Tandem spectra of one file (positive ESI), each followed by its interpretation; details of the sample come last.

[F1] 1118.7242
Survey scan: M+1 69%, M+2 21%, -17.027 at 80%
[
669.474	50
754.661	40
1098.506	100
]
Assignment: Best ion formula, uncertain: C60H96N9O11+. Another ion of the same compound would help confirm this. Some main peaks are unassigned, so the spectrum may be mixed. Retention time: 18.1 min. Collision energy 35.

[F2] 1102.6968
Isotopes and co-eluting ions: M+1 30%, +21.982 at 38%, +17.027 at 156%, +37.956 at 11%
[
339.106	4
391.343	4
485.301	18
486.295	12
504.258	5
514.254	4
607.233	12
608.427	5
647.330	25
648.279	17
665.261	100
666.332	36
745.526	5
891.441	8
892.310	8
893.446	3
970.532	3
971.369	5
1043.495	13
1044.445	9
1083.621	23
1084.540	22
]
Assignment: Tentatively Aureobasidin A, CCC(C)C1NC(=O)C2CCCN2C(=O)C(Cc2ccccc2)N(C)C(=O)C(Cc2ccccc2)NC(=O)C(C(C)C)N(C)C(=O)C(C(C)CC)OC(=O)C(C(C)(C)O)N(C)C(=O)C(CC(C)C)NC(=O)C(C(C)C)N(C)C1=O or a related isomer (C60H92N8O11, [M+H]+). The selected precursor is its M+1 isotope peak. Estimated probability 0.52. Retention time: 18.1 min. Collision energy 35.

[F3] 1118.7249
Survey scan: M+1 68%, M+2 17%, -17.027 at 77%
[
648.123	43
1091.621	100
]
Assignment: Best ion formula, uncertain: C60H96N9O11+. Another ion of the same compound would help confirm this. Some main peaks are unassigned, so the spectrum may be mixed. Retention time: 18.2 min. Collision energy 35.

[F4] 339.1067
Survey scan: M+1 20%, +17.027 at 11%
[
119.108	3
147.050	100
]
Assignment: Likely siloxane background ion. A better scan would help confirm this. Estimated probability 0.93. Retention time: 18.2 min. Collision energy 35.

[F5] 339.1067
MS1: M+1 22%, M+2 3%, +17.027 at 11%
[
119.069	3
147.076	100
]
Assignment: Likely siloxane background ion. A better scan would help confirm this. Estimated probability 0.93. Retention time: 18.3 min. Collision energy 35.

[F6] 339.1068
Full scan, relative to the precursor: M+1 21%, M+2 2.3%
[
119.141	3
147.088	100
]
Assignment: Likely siloxane background ion. A better scan would help confirm this. Estimated probability 0.93. Retention time: 18.3 min. Collision energy 35.

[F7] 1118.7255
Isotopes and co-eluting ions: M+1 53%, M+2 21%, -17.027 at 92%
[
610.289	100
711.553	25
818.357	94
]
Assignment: Best ion formula, uncertain: C60H96N9O11+. Another ion of the same compound would help confirm this. Some main peaks are unassigned, so the spectrum may be mixed. Retention time: 18.3 min. Collision energy 35.

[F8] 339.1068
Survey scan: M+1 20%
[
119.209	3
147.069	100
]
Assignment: Likely siloxane background ion. A better scan would help confirm this. Estimated probability 0.93. Retention time: 18.3 min. Collision energy 35.

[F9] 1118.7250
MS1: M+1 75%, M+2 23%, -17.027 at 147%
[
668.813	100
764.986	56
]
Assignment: Best ion formula, uncertain: C60H96N9O11+. Another ion of the same compound would help confirm this. Some main peaks are unassigned, so the spectrum may be mixed. Retention time: 18.4 min. Collision energy 35.

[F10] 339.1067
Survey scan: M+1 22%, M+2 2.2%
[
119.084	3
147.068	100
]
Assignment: Likely siloxane background ion. A better scan would help confirm this. Estimated probability 0.93. Retention time: 18.4 min. Collision energy 35.

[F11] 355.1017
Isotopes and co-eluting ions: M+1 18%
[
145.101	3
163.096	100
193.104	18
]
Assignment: Ion formula C16H19O9+; adduct and structure open. A better scan would help confirm this. Retention time: 18.4 min. Collision energy 35.

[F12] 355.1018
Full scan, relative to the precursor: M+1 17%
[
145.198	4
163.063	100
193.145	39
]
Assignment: Ion formula C16H19O9+; adduct and structure open. A better scan would help confirm this. Some main peaks are unassigned, so the spectrum may be mixed. Retention time: 18.4 min. Collision energy 35.

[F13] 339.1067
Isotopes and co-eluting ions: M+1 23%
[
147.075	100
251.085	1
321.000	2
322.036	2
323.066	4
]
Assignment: Likely siloxane background ion. A better scan would help confirm this. Estimated probability 0.93. Retention time: 18.4 min. Collision energy 35.

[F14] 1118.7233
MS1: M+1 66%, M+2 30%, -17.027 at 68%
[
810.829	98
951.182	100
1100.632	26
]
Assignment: Best ion formula, uncertain: C60H96N9O11+. Another ion of the same compound would help confirm this. Some main peaks are unassigned, so the spectrum may be mixed. Retention time: 18.6 min. Collision energy 35.

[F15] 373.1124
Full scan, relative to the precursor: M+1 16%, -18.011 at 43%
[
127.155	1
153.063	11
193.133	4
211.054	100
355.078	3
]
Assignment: Best ion formula, uncertain: C16H21O10+. Another ion of the same compound would help confirm this. Some main peaks are unassigned, so the spectrum may be mixed. Retention time: 18.6 min. Collision energy 35.

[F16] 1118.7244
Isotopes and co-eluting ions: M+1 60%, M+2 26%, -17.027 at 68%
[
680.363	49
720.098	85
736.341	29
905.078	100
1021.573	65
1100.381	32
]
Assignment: Ion formula C60H96N9O11+; adduct and structure open. Another ion of the same compound would help confirm this. Some main peaks are unassigned, so the spectrum may be mixed. Retention time: 18.6 min. Collision energy 35.

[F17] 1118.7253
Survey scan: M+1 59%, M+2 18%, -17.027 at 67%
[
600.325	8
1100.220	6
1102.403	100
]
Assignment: Ion formula C60H96N9O11+; adduct and structure open. Another ion of the same compound would help confirm this. Some main peaks are unassigned, so the spectrum may be mixed. Retention time: 18.8 min. Collision energy 35.

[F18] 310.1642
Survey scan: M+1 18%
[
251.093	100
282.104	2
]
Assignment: [M]+ of C16H24NO5; best candidate, uncertain: Sinapine, COc1cc(C=CC(=O)OCC[N+](C)(C)C)cc(OC)c1O. A better scan would help confirm this. Estimated probability 0.59. Retention time: 19.3 min. Collision energy 35.
Candidates for C16H24NO5 [M]+, with the chance of each: Sinapine, COc1cc(C=CC(=O)OCC[N+](C)(C)C)cc(OC)c1O (0.59); COc1cc(C=CC(=O)OCC[N+](C)(C)C)c(OC)cc1O (0.11); something else (0.30)

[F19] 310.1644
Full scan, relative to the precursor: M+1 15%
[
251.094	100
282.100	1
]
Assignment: Best ion formula, uncertain: C16H24NO5+. A better scan would help confirm this. Some main peaks are unassigned, so the spectrum may be mixed. Retention time: 19.3 min. Collision energy 35.

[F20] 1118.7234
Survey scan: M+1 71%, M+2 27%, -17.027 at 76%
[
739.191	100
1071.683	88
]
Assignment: Best ion formula, uncertain: C60H96N9O11+. Another ion of the same compound would help confirm this. Some main peaks are unassigned, so the spectrum may be mixed. Retention time: 19.3 min. Collision energy 35.

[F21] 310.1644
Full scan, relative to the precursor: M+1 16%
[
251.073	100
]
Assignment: Best ion formula, uncertain: C16H24NO5+. A better scan would help confirm this. Some main peaks are unassigned, so the spectrum may be mixed. Retention time: 19.3 min. Collision energy 35.

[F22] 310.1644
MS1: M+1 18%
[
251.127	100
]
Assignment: [M]+ of C16H24NO5; best candidate, uncertain: Sinapine, COc1cc(C=CC(=O)OCC[N+](C)(C)C)cc(OC)c1O. A better scan would help confirm this. Estimated probability 0.61. Retention time: 19.4 min. Collision energy 35.
Candidates for C16H24NO5 [M]+, with the chance of each: Sinapine, COc1cc(C=CC(=O)OCC[N+](C)(C)C)cc(OC)c1O (0.61); COc1cc(C=CC(=O)OCC[N+](C)(C)C)c(OC)cc1O (0.06); something else (0.33)

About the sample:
Organism listed for the study: Brassica oleracea var. capitata
Acquired on: LTQ-FT (Thermo Fisher Scientific)
This injection: tissue: leaf; organism: Brassica oleracea var. capitata; cultivar: Kanroku
Dataset: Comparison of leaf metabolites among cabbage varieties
